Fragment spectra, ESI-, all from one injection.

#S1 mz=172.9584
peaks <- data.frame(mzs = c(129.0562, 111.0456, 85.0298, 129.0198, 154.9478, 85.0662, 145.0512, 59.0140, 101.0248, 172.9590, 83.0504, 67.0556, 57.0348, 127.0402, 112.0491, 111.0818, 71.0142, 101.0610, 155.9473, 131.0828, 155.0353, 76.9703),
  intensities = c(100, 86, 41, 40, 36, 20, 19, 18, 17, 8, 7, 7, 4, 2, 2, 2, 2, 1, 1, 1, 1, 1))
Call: Neutral losses: H2O to 154.9478. The spectrum may be mixed. tR 1.4 min. Collision energy 30.

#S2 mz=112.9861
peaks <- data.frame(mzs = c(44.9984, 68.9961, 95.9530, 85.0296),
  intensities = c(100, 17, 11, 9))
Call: The ion is C2F3O2-. Some main peaks are unassigned, so the spectrum may be mixed. tR 1.4 min. Collision energy 30.

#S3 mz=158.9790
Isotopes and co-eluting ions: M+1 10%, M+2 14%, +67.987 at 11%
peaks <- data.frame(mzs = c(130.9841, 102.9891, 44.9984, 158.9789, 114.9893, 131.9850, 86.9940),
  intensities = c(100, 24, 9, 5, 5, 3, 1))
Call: Likely magnesium adduct ion: MgC3H3O6-. tR 1.5 min. Collision energy 30.

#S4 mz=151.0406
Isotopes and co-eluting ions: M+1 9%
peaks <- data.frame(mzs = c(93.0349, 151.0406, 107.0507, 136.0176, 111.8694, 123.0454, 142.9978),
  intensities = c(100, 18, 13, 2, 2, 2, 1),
  label = c("C6H5O- (loss of C2H2O2)", "C8H7O3- precursor", "C7H7O- (loss of CO2)", NA, NA, NA, NA))
Call: [M-H]- of C8H8O3; best candidate, uncertain: Phenoxyacetic acid, O=C(O)COc1ccccc1. Class: Benzene and substituted derivatives. tR 1.5 min. Collision energy 30.
Structure candidates for C8H8O3 [M-H]-, most likely first: Phenoxyacetic acid, O=C(O)COc1ccccc1 0.67; 2,4'-dihydroxyacetophenone, O=C(CO)c1ccc(O)cc1 0.04; none of these 0.29

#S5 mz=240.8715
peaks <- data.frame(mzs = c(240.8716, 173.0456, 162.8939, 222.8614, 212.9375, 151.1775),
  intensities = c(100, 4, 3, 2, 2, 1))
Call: Likely inorganic or metal-containing ion. tR 1.4 min. Collision energy 30.

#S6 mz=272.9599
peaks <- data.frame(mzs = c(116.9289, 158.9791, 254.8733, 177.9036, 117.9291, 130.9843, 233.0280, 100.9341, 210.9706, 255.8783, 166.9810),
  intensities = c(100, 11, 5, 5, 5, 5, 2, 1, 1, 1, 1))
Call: Likely inorganic or metal-containing ion. The spectrum may be mixed. tR 1.5 min. Collision energy 30.

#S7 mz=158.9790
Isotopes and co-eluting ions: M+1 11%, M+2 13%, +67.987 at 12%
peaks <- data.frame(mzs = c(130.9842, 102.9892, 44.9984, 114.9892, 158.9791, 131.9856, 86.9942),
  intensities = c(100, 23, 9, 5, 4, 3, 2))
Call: Likely magnesium adduct ion: MgC3H3O6-. tR 1.4 min. Collision energy 30.

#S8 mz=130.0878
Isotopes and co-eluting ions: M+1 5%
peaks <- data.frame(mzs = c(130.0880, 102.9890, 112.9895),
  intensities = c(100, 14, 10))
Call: The ion is C6H12NO2-. A better scan would help confirm this. tR 1.5 min. Collision energy 30.

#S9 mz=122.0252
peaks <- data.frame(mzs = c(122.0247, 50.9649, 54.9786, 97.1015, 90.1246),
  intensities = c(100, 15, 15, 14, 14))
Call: C6H4NO2-; most likely C6H5NO2 as [M-H]-. No structure assigned. tR 1.5 min. Collision energy 30.

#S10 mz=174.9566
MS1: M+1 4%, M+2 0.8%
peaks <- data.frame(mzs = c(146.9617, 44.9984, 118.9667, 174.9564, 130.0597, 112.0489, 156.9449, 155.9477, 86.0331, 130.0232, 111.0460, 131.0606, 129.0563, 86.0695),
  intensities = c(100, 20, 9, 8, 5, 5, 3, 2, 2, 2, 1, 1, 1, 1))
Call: Likely inorganic or metal-containing ion. A better scan would help confirm this. tR 1.5 min. Collision energy 30.

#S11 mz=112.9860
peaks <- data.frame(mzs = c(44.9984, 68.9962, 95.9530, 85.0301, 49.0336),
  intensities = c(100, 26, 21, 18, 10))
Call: The ion is C2F3O2-. Some main peaks are unassigned, so the spectrum may be mixed. tR 1.5 min. Collision energy 30.

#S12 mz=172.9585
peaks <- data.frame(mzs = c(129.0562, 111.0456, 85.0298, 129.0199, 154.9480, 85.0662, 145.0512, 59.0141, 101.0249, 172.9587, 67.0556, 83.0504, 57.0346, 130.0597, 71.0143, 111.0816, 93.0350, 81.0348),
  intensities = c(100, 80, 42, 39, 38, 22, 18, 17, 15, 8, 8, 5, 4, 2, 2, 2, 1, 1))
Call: Neutral losses: H2O to 154.9480. The spectrum may be mixed. tR 1.5 min. Collision energy 30.

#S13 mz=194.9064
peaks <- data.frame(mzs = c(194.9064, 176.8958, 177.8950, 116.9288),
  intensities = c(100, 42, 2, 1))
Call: Likely inorganic or metal-containing ion. tR 1.5 min. Collision energy 30.

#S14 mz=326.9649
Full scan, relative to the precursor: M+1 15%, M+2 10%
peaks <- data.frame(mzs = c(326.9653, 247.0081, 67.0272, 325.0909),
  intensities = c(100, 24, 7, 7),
  label = c("C12H7O7S2- precursor", "C12H7O4S- (loss of SO3)", NA, NA))
Call: C12H7O7S2-; most likely C12H8O7S2 as [M-H]-. No structure assigned. tR 1.4 min. Collision energy 30.
Structure candidates for C12H8O7S2 [M-H]-, most likely first: dibenzofuran-2,8-disulfonic acid, O=S(=O)(O)c1ccc2oc3ccc(S(=O)(=O)O)cc3c2c1 0.15; dibenzofuran-3,4-disulfonic acid, O=S(=O)(O)c1ccc2c(oc3ccccc32)c1S(=O)(=O)O 0.05; none of these 0.80

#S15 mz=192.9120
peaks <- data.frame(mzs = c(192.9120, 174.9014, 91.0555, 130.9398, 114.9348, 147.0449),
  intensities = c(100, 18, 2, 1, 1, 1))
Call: Likely inorganic or metal-containing ion. tR 1.5 min. Collision energy 30.

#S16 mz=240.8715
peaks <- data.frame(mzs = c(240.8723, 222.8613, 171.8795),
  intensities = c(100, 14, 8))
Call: Likely inorganic or metal-containing ion. A better scan would help confirm this. tR 1.5 min. Collision energy 30.

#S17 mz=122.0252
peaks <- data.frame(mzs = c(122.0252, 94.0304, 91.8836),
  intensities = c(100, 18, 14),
  label = c("C6H4NO2- precursor", "C5H4NO- (loss of CO)", NA))
Call: C6H4NO2-; most likely C6H5NO2 as [M-H]-. No structure assigned. A better scan would help confirm this. tR 1.4 min. Collision energy 30.
Structure candidates for C6H5NO2 [M-H]-, most likely first: 5-iminocyclohex-3-ene-1,2-dione, N=C1C=CC(=O)C(=O)C1 0.14; 5-hydroxypyridine-2-carbaldehyde, O=Cc1ccc(O)cn1 0.04; none of these 0.82

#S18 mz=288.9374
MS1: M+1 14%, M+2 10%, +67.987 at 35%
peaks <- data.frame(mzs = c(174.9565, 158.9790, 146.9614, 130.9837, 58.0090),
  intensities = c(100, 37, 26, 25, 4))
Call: Likely inorganic or metal-containing ion. tR 1.5 min. Collision energy 30.

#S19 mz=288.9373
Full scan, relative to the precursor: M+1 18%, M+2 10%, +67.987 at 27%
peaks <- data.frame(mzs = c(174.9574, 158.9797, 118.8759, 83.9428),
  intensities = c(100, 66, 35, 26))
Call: Likely inorganic or metal-containing ion. tR 1.4 min. Collision energy 30.

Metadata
Instrument: Thermo Orbitrap Exploris 120
Run details: group: thermophile; treatment: thermophilic isolate inoculated, 55 C for 48 hours; strain: isolate FR1; method: negative ion mode; material: sterilized milk culture; chromatography: Reversed phase; ACQUITY UPLC HSS T3 (150 x 2.1mm,1.8um)
Project: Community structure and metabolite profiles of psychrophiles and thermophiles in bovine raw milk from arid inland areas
